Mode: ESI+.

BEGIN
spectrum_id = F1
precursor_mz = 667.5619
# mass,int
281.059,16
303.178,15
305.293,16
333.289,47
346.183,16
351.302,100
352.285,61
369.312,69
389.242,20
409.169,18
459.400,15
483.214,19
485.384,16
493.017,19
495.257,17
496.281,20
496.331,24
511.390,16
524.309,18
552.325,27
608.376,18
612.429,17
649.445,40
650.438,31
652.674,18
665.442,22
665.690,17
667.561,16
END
Ion formula probably C39H75N2O6+. A better scan would help confirm this. RT = 11.6 min

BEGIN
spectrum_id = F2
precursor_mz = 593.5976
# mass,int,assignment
215.046,5,
283.281,8,
309.325,13,C20H41N2+
310.310,100,C20H40NO+
311.309,19,
325.206,5,
327.334,28,
328.334,4,
338.354,4,
339.342,4,
355.071,5,
401.335,5,
409.175,4,
434.200,7,
479.247,4,
523.357,2,
537.220,2,
560.538,4,
590.338,3,
591.368,3,
591.505,2,
END
Ion C38H77N2O2+, likely [M+H]+ of C38H76N2O2; structure open. A better scan would help confirm this. RT = 11.6 min.
Ranked candidates for C38H76N2O2 [M+H]+: CCCCCCCCCCCCCCCCCC(=O)NCCNC(=O)CCCCCCCCCCCCCCCCC (35%); CC(C)CCCCCCCCCCCCCCC(=O)NCCNC(=O)CCCCCCCCCCCCCCC(C)C (4%); something else (61%)

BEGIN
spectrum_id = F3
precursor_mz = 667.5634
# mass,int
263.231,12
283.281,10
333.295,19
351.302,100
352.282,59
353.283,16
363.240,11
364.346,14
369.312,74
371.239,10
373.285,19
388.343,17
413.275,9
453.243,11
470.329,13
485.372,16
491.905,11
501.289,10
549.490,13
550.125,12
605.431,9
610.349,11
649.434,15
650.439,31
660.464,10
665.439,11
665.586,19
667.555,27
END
Ion formula probably C39H75N2O6+. A better scan would help confirm this. RT = 11.6 min

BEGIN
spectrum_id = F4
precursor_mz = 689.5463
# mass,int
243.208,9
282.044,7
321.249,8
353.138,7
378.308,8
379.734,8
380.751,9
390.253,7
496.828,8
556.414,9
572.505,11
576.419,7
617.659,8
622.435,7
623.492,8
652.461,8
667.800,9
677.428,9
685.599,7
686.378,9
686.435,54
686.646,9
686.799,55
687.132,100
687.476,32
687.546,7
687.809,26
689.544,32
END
Ion formula probably C39H74N2NaO6+. This ion alone may not settle the call. Much of the strong signal is not assigned to this ion. RT = 11.6 min

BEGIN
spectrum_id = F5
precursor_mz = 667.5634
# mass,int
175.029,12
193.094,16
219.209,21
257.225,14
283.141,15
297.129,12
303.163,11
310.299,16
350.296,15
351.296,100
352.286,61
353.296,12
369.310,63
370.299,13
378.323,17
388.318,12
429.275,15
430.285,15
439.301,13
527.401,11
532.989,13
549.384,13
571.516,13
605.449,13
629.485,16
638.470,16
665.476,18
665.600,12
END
Ion formula probably C39H75N2O6+. A better scan would help confirm this. RT = 11.7 min

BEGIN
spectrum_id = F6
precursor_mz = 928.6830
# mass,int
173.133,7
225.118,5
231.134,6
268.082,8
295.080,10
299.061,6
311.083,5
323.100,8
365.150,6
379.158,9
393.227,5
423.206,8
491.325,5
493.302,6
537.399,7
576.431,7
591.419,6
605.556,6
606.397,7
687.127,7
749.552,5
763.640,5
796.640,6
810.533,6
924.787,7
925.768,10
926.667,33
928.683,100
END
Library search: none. No formula scored well. Precursor loses C5H8O4 to 796.640. RT = 11.7 min

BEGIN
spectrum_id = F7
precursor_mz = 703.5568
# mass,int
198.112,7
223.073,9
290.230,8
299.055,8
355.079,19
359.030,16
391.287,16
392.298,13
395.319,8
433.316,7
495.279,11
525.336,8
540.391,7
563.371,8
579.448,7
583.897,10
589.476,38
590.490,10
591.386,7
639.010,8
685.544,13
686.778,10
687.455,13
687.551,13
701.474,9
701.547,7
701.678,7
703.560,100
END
Ion formula probably C40H76N2NaO6+. This ion alone may not settle the call. RT = 11.8 min

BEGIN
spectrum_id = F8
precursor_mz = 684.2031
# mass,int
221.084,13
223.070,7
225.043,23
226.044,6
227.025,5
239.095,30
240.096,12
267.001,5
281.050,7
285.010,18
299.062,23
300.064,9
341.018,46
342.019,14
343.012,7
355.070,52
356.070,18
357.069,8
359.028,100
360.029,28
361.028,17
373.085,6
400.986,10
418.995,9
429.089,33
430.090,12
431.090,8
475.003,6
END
Likely siloxane background ion. RT = 11.8 min

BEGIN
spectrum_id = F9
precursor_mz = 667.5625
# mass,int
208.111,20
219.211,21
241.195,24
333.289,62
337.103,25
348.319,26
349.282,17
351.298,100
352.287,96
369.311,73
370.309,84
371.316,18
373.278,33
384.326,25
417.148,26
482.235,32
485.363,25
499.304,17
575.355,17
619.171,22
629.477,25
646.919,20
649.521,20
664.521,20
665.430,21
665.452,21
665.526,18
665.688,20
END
Ion formula probably C39H75N2O6+. A better scan would help confirm this. RT = 11.8 min

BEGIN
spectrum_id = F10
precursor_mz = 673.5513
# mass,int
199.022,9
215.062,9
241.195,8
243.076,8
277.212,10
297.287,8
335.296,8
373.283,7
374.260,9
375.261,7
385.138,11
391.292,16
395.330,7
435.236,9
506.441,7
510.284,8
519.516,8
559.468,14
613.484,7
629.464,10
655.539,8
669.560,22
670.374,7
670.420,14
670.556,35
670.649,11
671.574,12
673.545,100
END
Ion formula probably C39H74N2NaO5+. This ion alone may not settle the call. RT = 11.8 min

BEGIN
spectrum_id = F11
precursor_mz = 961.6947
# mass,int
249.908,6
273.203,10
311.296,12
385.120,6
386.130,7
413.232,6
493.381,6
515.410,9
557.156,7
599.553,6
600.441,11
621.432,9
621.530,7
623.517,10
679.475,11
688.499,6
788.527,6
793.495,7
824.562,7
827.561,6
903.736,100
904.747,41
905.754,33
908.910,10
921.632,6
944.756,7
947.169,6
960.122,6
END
Ion formula probably C56H97O12+. Much of the strong signal is not assigned to this ion. RT = 11.9 min

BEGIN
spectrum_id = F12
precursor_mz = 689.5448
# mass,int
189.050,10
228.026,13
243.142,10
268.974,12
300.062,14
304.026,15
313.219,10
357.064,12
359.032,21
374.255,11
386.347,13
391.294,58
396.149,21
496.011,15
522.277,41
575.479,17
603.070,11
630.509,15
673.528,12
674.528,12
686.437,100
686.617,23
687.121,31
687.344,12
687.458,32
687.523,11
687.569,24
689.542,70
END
Ion formula probably C39H74N2NaO6+. This ion alone may not settle the call. RT = 11.9 min

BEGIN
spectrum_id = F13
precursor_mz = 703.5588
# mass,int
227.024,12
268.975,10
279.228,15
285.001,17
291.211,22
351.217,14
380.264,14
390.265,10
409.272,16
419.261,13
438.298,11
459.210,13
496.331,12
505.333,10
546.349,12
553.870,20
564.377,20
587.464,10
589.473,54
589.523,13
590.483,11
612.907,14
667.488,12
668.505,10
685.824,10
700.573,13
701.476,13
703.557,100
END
Ion formula probably C40H76N2NaO6+. This ion alone may not settle the call. RT = 11.9 min

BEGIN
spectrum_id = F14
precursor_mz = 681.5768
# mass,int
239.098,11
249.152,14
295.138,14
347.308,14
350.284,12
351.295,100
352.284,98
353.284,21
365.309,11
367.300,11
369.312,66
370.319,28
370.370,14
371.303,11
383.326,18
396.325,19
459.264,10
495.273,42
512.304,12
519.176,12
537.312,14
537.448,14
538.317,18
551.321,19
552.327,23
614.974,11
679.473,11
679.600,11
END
Ion formula probably C40H77N2O6+. RT = 12.0 min

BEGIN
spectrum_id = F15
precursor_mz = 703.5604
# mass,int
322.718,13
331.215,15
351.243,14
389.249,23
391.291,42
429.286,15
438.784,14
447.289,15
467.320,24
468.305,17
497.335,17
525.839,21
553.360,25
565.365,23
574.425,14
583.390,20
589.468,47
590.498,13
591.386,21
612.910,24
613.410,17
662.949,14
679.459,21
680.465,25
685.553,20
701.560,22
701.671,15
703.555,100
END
Ion formula probably C40H76N2NaO6+. This ion alone may not settle the call. Much of the strong signal is not assigned to this ion. RT = 12.0 min

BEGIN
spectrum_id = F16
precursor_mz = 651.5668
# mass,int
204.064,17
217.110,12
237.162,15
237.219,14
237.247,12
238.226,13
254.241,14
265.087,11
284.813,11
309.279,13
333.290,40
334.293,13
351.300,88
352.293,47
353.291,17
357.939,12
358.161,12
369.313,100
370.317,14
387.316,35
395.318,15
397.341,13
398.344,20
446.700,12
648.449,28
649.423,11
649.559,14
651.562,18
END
Ion formula C39H75N2O5+; adduct and structure open. A better scan would help confirm this. RT = 12.1 min

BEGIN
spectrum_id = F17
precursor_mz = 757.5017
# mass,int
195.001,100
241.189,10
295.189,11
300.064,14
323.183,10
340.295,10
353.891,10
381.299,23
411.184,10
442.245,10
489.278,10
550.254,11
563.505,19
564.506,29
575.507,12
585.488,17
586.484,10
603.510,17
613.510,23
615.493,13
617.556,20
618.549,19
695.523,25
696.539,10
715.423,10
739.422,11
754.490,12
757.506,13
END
Ion formula C39H75NaO10P+; adduct and structure open. A better scan would help confirm this. RT = 12.1 min

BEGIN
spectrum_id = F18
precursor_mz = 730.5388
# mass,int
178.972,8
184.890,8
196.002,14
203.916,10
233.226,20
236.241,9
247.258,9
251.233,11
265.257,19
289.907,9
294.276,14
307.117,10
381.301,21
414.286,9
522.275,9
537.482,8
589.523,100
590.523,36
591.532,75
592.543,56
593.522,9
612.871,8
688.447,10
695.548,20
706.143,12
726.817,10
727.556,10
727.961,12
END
Ion formula C40H77NO8P+; adduct and structure open. RT = 12.1 min

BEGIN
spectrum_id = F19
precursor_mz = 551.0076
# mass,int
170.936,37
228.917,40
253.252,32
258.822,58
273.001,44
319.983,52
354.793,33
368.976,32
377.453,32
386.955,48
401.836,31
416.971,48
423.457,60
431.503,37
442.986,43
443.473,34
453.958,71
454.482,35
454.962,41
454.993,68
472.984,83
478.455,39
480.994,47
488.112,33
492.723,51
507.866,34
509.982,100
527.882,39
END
Likely inorganic or metal-containing ion. RT = 12.2 min

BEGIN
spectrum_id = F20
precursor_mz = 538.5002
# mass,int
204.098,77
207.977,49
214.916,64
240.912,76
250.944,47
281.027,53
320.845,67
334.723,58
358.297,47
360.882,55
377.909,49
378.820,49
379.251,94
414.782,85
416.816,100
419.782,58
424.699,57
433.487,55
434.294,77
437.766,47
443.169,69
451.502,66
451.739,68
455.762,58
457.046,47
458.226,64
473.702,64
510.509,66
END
Likely inorganic or metal-containing ion. RT = 12.3 min

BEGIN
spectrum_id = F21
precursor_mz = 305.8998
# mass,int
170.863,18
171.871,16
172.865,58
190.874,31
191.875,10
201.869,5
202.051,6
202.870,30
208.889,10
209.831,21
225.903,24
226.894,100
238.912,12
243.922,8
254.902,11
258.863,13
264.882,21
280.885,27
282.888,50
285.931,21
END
Likely inorganic or metal-containing ion. RT = 12.3 min

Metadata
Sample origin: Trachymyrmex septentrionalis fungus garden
Acquired on: maXis
This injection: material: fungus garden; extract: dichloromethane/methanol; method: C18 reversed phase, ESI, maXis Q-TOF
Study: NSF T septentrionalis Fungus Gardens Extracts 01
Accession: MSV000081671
